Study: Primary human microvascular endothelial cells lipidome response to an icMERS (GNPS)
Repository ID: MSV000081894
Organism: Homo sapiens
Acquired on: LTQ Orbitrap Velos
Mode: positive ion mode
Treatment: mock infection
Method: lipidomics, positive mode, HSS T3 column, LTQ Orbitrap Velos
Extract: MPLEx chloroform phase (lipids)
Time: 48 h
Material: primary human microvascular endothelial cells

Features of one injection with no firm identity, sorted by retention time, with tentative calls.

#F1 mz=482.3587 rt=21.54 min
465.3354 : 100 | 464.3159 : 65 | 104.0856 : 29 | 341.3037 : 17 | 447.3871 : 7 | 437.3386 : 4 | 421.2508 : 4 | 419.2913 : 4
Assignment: Composition C24H53NO6P+; not identified further. A better scan would help confirm this.

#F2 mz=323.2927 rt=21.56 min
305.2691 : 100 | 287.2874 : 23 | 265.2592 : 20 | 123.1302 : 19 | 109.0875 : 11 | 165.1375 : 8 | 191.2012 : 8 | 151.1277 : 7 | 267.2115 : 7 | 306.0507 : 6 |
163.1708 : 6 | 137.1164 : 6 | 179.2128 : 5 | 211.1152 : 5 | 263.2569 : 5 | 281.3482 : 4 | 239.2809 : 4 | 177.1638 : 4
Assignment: Tentative composition C21H39O2+. A better scan would help confirm this. Some main peaks are unassigned, so the spectrum may be mixed.

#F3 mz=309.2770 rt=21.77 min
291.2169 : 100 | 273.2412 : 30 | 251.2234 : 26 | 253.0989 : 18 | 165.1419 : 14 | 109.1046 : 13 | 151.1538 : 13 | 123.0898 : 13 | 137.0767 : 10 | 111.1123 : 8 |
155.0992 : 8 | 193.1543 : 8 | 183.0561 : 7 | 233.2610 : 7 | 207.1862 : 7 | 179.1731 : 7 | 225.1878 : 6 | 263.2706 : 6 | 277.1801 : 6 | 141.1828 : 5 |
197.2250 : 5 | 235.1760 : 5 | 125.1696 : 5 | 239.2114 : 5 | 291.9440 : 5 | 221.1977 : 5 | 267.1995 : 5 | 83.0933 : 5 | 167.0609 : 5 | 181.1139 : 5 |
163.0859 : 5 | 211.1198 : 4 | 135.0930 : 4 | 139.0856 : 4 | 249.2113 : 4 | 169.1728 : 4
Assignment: Tentative composition C20H37O2+. Some main peaks are unassigned, so the spectrum may be mixed.

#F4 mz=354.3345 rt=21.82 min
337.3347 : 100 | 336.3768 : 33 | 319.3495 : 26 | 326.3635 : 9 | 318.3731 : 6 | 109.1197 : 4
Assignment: Composition C22H44NO2+; not identified further. A better scan would help confirm this.

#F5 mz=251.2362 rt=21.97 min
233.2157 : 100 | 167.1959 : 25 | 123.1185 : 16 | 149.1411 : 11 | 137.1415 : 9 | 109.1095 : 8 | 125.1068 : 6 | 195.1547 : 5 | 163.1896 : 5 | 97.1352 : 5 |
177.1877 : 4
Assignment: Tentative composition C17H31O+. A better scan would help confirm this. Some main peaks are unassigned, so the spectrum may be mixed.

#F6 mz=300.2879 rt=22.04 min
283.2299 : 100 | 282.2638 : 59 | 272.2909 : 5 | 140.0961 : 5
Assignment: Composition C18H38NO2+; not identified further. Some main peaks are unassigned, so the spectrum may be mixed.

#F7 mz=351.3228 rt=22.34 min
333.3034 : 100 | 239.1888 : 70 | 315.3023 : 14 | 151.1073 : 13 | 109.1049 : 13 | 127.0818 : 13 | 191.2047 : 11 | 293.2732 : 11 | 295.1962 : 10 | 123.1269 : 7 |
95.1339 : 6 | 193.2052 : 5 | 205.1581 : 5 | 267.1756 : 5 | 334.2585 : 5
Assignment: Mass differences fit 2 H2O to 315.3023. Fragments with one fitting formula: 151.1073 C5H15N2O3+.

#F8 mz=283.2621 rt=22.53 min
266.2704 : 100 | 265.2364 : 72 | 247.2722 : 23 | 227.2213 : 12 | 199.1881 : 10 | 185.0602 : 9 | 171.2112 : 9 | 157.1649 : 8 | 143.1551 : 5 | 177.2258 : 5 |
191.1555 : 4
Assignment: Composition C18H35O2+; not identified further. A better scan would help confirm this. Some main peaks are unassigned, so the spectrum may be mixed.

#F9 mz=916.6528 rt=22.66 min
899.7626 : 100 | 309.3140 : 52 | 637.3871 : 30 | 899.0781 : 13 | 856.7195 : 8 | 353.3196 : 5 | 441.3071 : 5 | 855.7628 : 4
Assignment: Tentative composition C46H94NO16+. A better scan would help confirm this. Some main peaks are unassigned, so the spectrum may be mixed.

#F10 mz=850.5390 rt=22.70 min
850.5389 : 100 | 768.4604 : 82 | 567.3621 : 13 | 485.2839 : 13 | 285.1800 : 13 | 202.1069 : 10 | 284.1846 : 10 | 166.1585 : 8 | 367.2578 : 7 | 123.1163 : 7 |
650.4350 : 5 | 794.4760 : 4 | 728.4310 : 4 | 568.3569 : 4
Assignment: Fragments with one fitting formula: 166.1585 C11H20N+, 123.1163 C9H15+.

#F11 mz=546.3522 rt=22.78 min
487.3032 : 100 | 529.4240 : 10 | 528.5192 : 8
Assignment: A weak lead: LPC 18:0, C26H54NO7P, [M+Na]+. A better scan would help confirm this.

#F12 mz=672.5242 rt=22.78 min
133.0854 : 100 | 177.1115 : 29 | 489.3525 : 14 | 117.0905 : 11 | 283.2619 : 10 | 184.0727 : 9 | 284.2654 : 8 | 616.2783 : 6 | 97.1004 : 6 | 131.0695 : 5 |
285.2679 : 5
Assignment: [M+NH4]+ of C34H70O11; a weak lead is CCCCCCCCCCCCCCOCCOCCOCCOCCOCCOCCOCCOCCOCCOCCO or something close to it.
Annotated peaks: 97.1004: C7H13+; 117.0905: C6H13O2+; 131.0695: C6H11O3+; 133.0854: C6H13O3+; 177.1115: C8H17O4+; 283.2619: C18H35O2+
Ranked candidates for C34H70O11 [M+NH4]+: CCCCCCCCCCCCCCOCCOCCOCCOCCOCCOCCOCCOCCOCCOCCO 0.53; something else 0.47

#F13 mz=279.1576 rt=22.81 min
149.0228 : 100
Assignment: Likely formula C16H22O4 ([M+H]+, ion C16H23O4+).
Annotated peaks: 149.0228: C8H5O3+
Ranked candidates for C16H22O4 [M+H]+: Dibutyl phthalate, CCCCOC(=O)c1ccccc1C(=O)OCCCC 0.30; Diisobutyl phthalate, CC(C)COC(=O)c1ccccc1C(=O)OCC(C)C 0.05; Octyl hydrogen phthalate, CCCCCCCCOC(=O)c1ccccc1C(=O)O 0.04; something else 0.61

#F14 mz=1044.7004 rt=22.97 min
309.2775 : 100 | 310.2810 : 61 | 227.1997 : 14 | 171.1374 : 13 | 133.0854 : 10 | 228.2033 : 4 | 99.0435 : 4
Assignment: Fragments with one fitting formula: 171.1374 C10H19O2+, 133.0854 C6H13O3+.

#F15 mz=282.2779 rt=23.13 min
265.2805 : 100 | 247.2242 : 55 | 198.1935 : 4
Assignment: Tentative composition C18H36NO+. Some main peaks are unassigned, so the spectrum may be mixed.

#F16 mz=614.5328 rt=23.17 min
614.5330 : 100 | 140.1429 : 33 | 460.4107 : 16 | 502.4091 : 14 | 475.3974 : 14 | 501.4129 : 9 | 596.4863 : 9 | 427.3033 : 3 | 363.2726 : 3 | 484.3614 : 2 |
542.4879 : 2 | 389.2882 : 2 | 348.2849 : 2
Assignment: Candidate ion formulas, none certain: C36H72NO6+ 0.77. If C36H72NO6+: peaks explained: 502.4091 C28H56NO6+, 501.4129 C29H57O6+, 475.3974 C27H55O6+, 389.2882 C21H41O6+, 363.2726 C19H39O6+.
